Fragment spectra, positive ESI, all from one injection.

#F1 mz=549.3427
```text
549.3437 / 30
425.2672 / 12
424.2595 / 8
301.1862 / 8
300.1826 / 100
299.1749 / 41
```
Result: Formula candidates: C32H45N4O4+ (score 0.08, explains 100%). tR 4.3 min.

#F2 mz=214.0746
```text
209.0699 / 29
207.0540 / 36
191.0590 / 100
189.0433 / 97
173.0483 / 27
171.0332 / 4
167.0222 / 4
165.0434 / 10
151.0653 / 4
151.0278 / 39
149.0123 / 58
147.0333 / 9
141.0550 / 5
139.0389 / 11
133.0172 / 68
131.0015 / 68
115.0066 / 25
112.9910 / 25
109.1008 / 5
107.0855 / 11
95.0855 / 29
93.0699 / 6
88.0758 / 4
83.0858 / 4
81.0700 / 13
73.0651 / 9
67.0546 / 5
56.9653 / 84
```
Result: Likely calcium adduct ion: CaC8H16NO3+. tR 4.3 min.

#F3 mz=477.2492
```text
352.2111 / 34
180.1022 / 22
168.1014 / 7
165.0901 / 6 C10H13O2+
163.0754 / 100 C10H11O2+
159.1169 / 7 C12H15+
149.0960 / 7 C10H13O+
145.1015 / 7 C11H13+
133.1008 / 10 C10H13+
131.0855 / 7 C10H11+
126.0913 / 24
125.0961 / 15 C8H13O+
121.1015 / 17 C9H13+
119.0856 / 15 C9H11+
111.0805 / 8 C7H11O+
109.1012 / 16 C8H13+
109.0651 / 14 C7H9O+
107.0856 / 23 C8H11+
105.0699 / 7 C8H9+
105.0335 / 39 C7H5O+
99.0806 / 9 C6H11O+
99.0440 / 9 C5H7O2+
97.0649 / 8 C6H9O+
95.0857 / 16 C7H11+
95.0493 / 15 C6H7O+
93.0700 / 6 C7H9+
91.0544 / 8 C7H7+
85.0650 / 8 C5H9O+
83.0859 / 27 C6H11+
83.0494 / 6 C5H7O+
81.0702 / 25 C6H9+
71.0496 / 7 C4H7O+
69.0703 / 8 C5H9+
67.0546 / 7 C5H7+
59.0496 / 70 C3H7O+
55.0548 / 20 C4H7+
```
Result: Ion C26H37O8+, likely [2M+H]+ of C13H18O4; structure open. This ion alone may not settle the call. tR 4.3 min.

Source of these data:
Organism: Homo sapiens
MS platform: Q Exactive
Method: C18 RP-UHPLC Q Exactive positive
Material: feces
Dose: 10 mg feces
Dataset: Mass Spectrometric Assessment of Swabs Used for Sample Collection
Keywords: Swab, metabolomics, GNPS, feces
